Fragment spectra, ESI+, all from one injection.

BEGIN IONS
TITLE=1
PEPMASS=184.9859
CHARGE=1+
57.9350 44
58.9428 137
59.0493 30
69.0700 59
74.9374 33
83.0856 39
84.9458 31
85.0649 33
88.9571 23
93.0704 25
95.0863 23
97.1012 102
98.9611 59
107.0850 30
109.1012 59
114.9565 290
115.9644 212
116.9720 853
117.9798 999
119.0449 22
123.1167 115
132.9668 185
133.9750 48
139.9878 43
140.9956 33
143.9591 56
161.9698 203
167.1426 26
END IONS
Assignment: Reads as inorganic or metal-containing ion. Eluted at 5.9 min.

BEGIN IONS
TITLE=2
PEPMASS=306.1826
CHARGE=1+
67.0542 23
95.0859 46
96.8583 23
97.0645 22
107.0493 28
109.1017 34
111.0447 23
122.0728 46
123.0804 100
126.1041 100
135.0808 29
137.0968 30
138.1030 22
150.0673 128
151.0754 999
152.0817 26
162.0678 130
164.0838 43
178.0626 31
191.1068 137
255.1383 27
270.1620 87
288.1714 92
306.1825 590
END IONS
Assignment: Formula candidates: C16H24N3O3+ (score 0.16, explains 92%); C14H29NO4P+ (score 0.11, explains 97%). Eluted at 6.3 min.

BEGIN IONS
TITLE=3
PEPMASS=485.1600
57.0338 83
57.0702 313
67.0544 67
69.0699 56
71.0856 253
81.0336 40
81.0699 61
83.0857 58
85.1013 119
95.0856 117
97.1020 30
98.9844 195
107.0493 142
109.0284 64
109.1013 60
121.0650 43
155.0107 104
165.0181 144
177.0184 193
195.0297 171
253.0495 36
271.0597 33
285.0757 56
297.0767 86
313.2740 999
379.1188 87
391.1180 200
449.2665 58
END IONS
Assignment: C29H25O7+; most likely C29H24O7 as [M+H]+. No structure assigned. Likely class: Diarylheptanoids. A better scan would help confirm this. Eluted at 6.6 min.
Peak assignments: 57.0338 C3H5O+ | 57.0702 C4H9+ | 67.0544 C5H7+ | 69.0699 C5H9+ | 71.0856 C5H11+ | 81.0699 C6H9+ | 83.0857 C6H11+ | 85.1013 C6H13+ | 95.0856 C7H11+ | 107.0493 C7H7O+ | 109.0284 C6H5O2+ | 109.1013 C8H13+ | 121.0650 C8H9O+ | 165.0181 C8H5O4+ | 177.0184 C9H5O4+ | 195.0297 C9H7O5+ | 285.0757 C16H13O5+ | 297.0767 C17H13O5+ (loss of C12H12O2) | 379.1188 C22H19O6+ (loss of C7H6O) | 391.1180 C23H19O6+ (loss of C6H6O)

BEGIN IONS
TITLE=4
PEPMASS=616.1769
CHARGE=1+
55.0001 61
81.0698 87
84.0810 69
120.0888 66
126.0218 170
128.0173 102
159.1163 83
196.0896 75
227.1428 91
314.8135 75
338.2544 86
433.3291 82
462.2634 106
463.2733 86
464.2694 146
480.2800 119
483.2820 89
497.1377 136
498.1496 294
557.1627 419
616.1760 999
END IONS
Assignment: By mass alone: 159.1163 C12H15+, 84.0810 C5H10N+, 81.0698 C6H9+. Possible markers: 84.0810 (lysine or pipecolate immonium). Eluted at 6.1 min.

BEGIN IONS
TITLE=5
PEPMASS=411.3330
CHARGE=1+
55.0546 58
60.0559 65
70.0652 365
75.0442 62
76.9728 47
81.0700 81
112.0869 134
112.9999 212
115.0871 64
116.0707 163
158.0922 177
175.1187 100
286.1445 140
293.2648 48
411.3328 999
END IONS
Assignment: Tentatively the lipid FA 16:1 amide of arginine (C22H42N4O3, [M+H]+). Eluted at 6.5 min.
Peak assignments: 55.0546 C4H7+ | 70.0652 C4H8N+ | 75.0442 C3H7O2+ | 81.0700 C6H9+ | 112.0869 C5H10N3+ | 115.0871 C5H11N2O+ | 116.0707 C5H10NO2+ | 158.0922 C6H12N3O2+ | 175.1187 C6H15N4O2+ | 411.3328 precursor

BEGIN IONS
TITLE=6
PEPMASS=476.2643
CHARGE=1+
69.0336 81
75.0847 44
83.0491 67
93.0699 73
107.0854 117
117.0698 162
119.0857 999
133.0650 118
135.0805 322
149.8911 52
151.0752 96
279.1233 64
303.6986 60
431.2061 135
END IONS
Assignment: Ion formula probably C26H38NO7+. Eluted at 5.7 min.
Peak assignments: 69.0336 C4H5O+ | 83.0491 C5H7O+ | 93.0699 C7H9+ | 107.0854 C8H11+ | 117.0698 C9H9+ | 119.0857 C9H11+ | 133.0650 C9H9O+ | 135.0805 C9H11O+ | 151.0752 C9H11O2+ | 279.1233 C15H19O5+ (loss of C11H19NO2) | 431.2061 C24H31O7+ (loss of C2H7N)

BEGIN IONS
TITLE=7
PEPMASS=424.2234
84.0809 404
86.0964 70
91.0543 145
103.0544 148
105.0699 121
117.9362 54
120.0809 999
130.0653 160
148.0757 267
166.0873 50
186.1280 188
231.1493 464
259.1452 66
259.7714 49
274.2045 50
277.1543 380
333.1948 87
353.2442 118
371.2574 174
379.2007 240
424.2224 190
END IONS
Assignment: C24H30N3O4+; most likely C24H29N3O4 as [M+H]+. No structure assigned. Likely class: Carboxylic acids and derivatives. Eluted at 6.3 min.
Peak assignments: 84.0809 C5H10N+ | 86.0964 C5H12N+ | 91.0543 C7H7+ | 103.0544 C8H7+ | 105.0699 C8H9+ | 120.0809 C8H10N+ | 130.0653 C9H8N+ | 148.0757 C9H10NO+ | 166.0873 C9H12NO2+ | 186.1280 C13H16N+ | 231.1493 C14H19N2O+ (loss of C10H11NO3) | 259.1452 C15H19N2O2+ (loss of C9H11NO2) | 277.1543 C15H21N2O3+ (loss of C9H9NO) | 333.1948 C22H25N2O+ (loss of C2H5NO3) | 379.2007 C23H27N2O3+ (loss of CH3NO) | 424.2224 precursor

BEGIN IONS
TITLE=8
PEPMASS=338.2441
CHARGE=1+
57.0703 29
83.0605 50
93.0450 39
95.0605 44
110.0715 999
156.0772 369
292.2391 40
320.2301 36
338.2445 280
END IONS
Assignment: Tentatively 2-(dodecanoylamino)-3-(1H-imidazol-5-yl)propanoic acid, CCCCCCCCCCCC(=O)NC(Cc1cnc[nH]1)C(=O)O or a related isomer (C18H31N3O3, [M+H]+). Likely class: Carboxylic acids and derivatives. Eluted at 5.8 min.
Peak assignments: 83.0605 C4H7N2+ | 95.0605 C5H7N2+ | 110.0715 C5H8N3+ | 156.0772 C6H10N3O2+ (loss of C12H22O) | 292.2391 C17H30N3O+ (loss of CH2O2) | 338.2445 precursor
Candidates for C18H31N3O3 [M+H]+, with the chance of each: 2-(dodecanoylamino)-3-(1H-imidazol-5-yl)propanoic acid, CCCCCCCCCCCC(=O)NC(Cc1cnc[nH]1)C(=O)O (61%) | not listed (39%)

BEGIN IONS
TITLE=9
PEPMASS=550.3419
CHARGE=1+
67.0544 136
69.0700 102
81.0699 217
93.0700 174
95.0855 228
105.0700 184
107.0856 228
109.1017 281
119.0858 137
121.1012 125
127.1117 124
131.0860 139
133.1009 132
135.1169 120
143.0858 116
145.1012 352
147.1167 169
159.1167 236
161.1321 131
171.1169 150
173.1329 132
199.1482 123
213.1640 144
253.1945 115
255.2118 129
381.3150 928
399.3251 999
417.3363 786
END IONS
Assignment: The ion is C27H52NO8S+. Likely class: Steroids and steroid derivatives. Eluted at 5.7 min.
Peak assignments: 67.0544 C5H7+ | 69.0700 C5H9+ | 81.0699 C6H9+ | 93.0700 C7H9+ | 95.0855 C7H11+ | 105.0700 C8H9+ | 107.0856 C8H11+ | 109.1017 C8H13+ | 119.0858 C9H11+ | 121.1012 C9H13+ | 127.1117 C8H15O+ | 131.0860 C10H11+ | 133.1009 C10H13+ | 135.1169 C10H15+ | 143.0858 C11H11+ | 145.1012 C11H13+ | 147.1167 C11H15+ | 159.1167 C12H15+ | 161.1321 C12H17+ | 171.1169 C13H15+ | 173.1329 C13H17+ | 199.1482 C15H19+ | 213.1640 C16H21+ | 253.1945 C19H25+ | 255.2118 C19H27+

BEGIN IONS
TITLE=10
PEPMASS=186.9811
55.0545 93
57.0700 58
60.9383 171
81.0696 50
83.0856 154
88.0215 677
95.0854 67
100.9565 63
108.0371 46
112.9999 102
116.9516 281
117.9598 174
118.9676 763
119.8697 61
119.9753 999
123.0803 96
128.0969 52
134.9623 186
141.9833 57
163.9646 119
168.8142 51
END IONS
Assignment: Reads as inorganic or metal-containing ion. Eluted at 6.3 min.

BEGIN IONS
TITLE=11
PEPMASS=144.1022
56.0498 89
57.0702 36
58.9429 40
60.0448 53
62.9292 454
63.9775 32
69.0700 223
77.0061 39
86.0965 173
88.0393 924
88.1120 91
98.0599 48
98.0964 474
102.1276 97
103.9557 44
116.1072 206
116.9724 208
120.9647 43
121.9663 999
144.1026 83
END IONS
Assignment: Ion formula probably C7H14NO2+. Eluted at 6.5 min.
Peak assignments: 56.0498 C3H6N+ (loss of C4H8O2) | 60.0448 C2H6NO+ (loss of C5H8O) | 69.0700 C5H9+ (loss of C2H5NO2) | 86.0965 C5H12N+ (loss of C2H2O2) | 88.0393 C3H6NO2+ (loss of C4H8) | 88.1120 C5H14N+ (loss of C2O2) | 98.0599 C5H8NO+ (loss of C2H6O) | 98.0964 C6H12N+ (loss of CH2O2) | 116.1072 C6H14NO+ (loss of CO) | 144.1026 precursor

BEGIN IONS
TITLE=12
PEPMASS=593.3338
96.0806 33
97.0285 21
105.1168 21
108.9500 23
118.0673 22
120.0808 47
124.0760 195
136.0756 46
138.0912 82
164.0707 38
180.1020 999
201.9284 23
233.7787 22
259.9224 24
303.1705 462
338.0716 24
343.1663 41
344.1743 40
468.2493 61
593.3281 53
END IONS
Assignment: Likely Urobilinogen, CCC1=C(C)C(Cc2[nH]c(Cc3[nH]c(CC4NC(=O)C(C)=C4CC)c(C)c3CCC(=O)O)c(CCC(=O)O)c2C)NC1=O (C33H44N4O6, [M+H]+). Likely class: Tetrapyrroles and derivatives. Eluted at 6.1 min.
Peak assignments: 120.0808 C8H10N+ | 124.0760 C7H10NO+ | 136.0756 C8H10NO+ | 138.0912 C8H12NO+ | 180.1020 C10H14NO2+ | 303.1705 C17H23N2O3+ | 343.1663 C19H23N2O4+ | 344.1743 C22H22N3O+ | 468.2493 C26H34N3O5+ (loss of C7H11NO) | 593.3281 precursor
Candidates for C33H44N4O6 [M+H]+, with the chance of each: Urobilinogen, CCC1=C(C)C(Cc2[nH]c(Cc3[nH]c(CC4NC(=O)C(C)=C4CC)c(C)c3CCC(=O)O)c(CCC(=O)O)c2C)NC1=O (71%) | CCC1=C(C)C(Cc2[nH]c(Cc3[nH]c(CC4NC(=O)C(CC)=C4C)c(C)c3CCC(=O)O)c(CCC(=O)O)c2C)NC1=O (6%) | not listed (23%)

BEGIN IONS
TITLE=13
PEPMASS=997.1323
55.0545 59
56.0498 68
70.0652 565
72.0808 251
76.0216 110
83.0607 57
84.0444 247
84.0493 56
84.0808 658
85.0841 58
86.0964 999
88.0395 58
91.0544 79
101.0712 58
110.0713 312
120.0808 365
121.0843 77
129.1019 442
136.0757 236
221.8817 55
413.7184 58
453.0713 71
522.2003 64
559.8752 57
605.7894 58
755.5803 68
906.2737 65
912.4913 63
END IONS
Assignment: By mass alone: 136.0757 C8H10NO+, 120.0808 C8H10N+, 110.0713 C5H8N3+, 101.0712 C4H9N2O+, 91.0544 C7H7+, 88.0395 C3H6NO2+, 86.0964 C5H12N+, 84.0808 C5H10N+, 84.0444 C4H6NO+, 83.0607 C4H7N2+, 72.0808 C4H10N+, 70.0652 C4H8N+, 56.0498 C3H6N+, 55.0545 C4H7+. Possible markers: 136.0757 (tyrosine immonium), 120.0808 (phenylalanine immonium), 110.0713 (histidine immonium). Eluted at 6.0 min.

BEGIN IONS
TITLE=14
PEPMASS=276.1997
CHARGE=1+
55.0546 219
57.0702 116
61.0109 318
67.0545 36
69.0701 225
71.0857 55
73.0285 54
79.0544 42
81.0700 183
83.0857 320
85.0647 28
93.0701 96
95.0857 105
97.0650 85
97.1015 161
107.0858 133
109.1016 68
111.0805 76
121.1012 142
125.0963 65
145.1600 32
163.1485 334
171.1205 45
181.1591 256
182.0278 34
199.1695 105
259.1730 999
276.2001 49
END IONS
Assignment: Ion formula probably C14H30NO2S+. A better scan would help confirm this. Eluted at 5.8 min.
Peak assignments: 55.0546 C4H7+ | 57.0702 C4H9+ | 61.0109 C2H5S+ | 69.0701 C5H9+ | 71.0857 C5H11+ | 73.0285 C3H5O2+ | 79.0544 C6H7+ (loss of C8H23NO2S) | 81.0700 C6H9+ (loss of C8H21NO2S) | 83.0857 C6H11+ (loss of C8H19NO2S) | 93.0701 C7H9+ (loss of C7H21NO2S) | 95.0857 C7H11+ (loss of C7H19NO2S) | 97.0650 C6H9O+ (loss of C8H21NOS) | 97.1015 C7H13+ (loss of C7H17NO2S) | 107.0858 C8H11+ (loss of C6H19NO2S) | 109.1016 C8H13+ (loss of C6H17NO2S) | 111.0805 C7H11O+ (loss of C7H19NOS) | 121.1012 C9H13+ (loss of C5H17NO2S) | 125.0963 C8H13O+ (loss of C6H17NOS) | 163.1485 C12H19+ (loss of C2H11NO2S) | 171.1205 C10H19S+ (loss of C4H11NO2) | 181.1591 C12H21O+ (loss of C2H9NOS) | 199.1695 C12H23O2+ (loss of C2H7NS) | 259.1730 C14H27O2S+ (loss of NH3) | 276.2001 precursor
Candidates for C14H26O2S [M+NH4]+, with the chance of each: CCCCCCCCCC1CC(=O)OCCS1 (in silico) (10%) | not listed (90%)

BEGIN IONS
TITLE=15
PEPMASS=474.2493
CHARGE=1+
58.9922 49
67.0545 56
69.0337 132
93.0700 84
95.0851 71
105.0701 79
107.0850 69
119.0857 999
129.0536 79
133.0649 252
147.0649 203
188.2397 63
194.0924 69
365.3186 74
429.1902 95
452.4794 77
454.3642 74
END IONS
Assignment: Ion formula probably C26H36NO7+. A better scan would help confirm this. Eluted at 6.2 min.
Peak assignments: 67.0545 C5H7+ | 69.0337 C4H5O+ | 93.0700 C7H9+ | 95.0851 C7H11+ | 105.0701 C8H9+ | 107.0850 C8H11+ | 119.0857 C9H11+ | 133.0649 C9H9O+ | 147.0649 C6H11O4+ | 429.1902 C24H29O7+ (loss of C2H7N)

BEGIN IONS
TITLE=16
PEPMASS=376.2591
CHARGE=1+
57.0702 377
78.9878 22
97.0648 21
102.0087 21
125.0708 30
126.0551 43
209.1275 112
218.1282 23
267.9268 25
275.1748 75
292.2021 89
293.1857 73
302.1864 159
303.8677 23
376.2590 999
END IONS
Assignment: Likely CC(C)(C)C(=O)Nc1cc(NC(=O)C(C)(C)C)cc(NC(=O)C(C)(C)C)c1 (C21H33N3O3, [M+H]+). Likely class: Benzene and substituted derivatives. Eluted at 6.4 min.
Peak assignments: 57.0702 C4H9+ (*C(C)(C)C) | 97.0648 C6H9O+ | 125.0708 C6H9N2O+ | 126.0551 C6H8NO2+ | 209.1275 C11H17N2O2+ (loss of C10H17NO) | 218.1282 C12H16N3O+ (loss of C9H18O2) | 275.1748 C16H23N2O2+ (*c1cc(NC(=O)C(C)(C)C)cc(NC(=O)C(C)(C)C)c1) | 292.2021 C16H26N3O2+ (*Nc1cc(NC(=O)C(C)(C)C)cc(NC(=O)C(C)(C)C)c1) | 293.1857 C16H25N2O3+ (loss of C5H9N) | 302.1864 C17H24N3O2+ (loss of C4H10O) | 376.2590 precursor
Candidates for C21H33N3O3 [M+H]+, with the chance of each: CC(C)(C)C(=O)Nc1cc(NC(=O)C(C)(C)C)cc(NC(=O)C(C)(C)C)c1 (74%) | not listed (26%)

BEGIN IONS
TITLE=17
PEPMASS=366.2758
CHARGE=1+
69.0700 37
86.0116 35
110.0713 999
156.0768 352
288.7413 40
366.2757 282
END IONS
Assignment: Tentatively C14:0 N-Acyl Histidine, CCCCCCCCCCCCCC(=O)NC(Cc1cnc[nH]1)C(=O)O or a related isomer (C20H35N3O3, [M+H]+). Likely class: Carboxylic acids and derivatives. Eluted at 6.3 min.
Peak assignments: 110.0713 C5H8N3+ | 156.0768 C6H10N3O2+ | 366.2757 precursor
Candidates for C20H35N3O3 [M+H]+, with the chance of each: C14:0 N-Acyl Histidine, CCCCCCCCCCCCCC(=O)NC(Cc1cnc[nH]1)C(=O)O (52%) | CCCCCCCCCCCC(=O)NC(Cc1cnc[nH]1)C(=O)OCC (5%) | not listed (43%)

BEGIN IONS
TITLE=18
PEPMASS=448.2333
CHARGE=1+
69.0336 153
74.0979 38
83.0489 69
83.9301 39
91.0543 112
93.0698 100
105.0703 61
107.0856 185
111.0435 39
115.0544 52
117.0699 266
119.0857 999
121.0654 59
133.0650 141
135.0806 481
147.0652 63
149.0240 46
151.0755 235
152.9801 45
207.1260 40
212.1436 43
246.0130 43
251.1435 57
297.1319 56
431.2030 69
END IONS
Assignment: C24H34NO7+; most likely C24H30O7 as [M+NH4]+. No structure assigned. Eluted at 5.7 min.
Peak assignments: 69.0336 C4H5O+ | 83.0489 C5H7O+ | 91.0543 C7H7+ | 93.0698 C7H9+ | 105.0703 C8H9+ | 107.0856 C8H11+ | 115.0544 C9H7+ | 117.0699 C9H9+ | 119.0857 C9H11+ | 121.0654 C8H9O+ | 133.0650 C9H9O+ | 135.0806 C9H11O+ | 147.0652 C6H11O4+ | 149.0240 C8H5O3+ | 151.0755 C9H11O2+ | 212.1436 C15H18N+ | 251.1435 C18H19O+ (loss of C6H15NO6) | 297.1319 C15H21O6+ (loss of C9H13NO)

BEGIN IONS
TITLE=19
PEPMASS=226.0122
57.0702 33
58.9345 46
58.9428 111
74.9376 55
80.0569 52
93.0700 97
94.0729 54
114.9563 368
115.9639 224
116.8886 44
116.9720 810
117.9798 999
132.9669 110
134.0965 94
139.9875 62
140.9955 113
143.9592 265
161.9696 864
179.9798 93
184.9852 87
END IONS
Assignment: Reads as inorganic or metal-containing ion. Eluted at 6.1 min.

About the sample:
Organism or sample type: Mus musculus
Instrument: Q Exactive
Dataset: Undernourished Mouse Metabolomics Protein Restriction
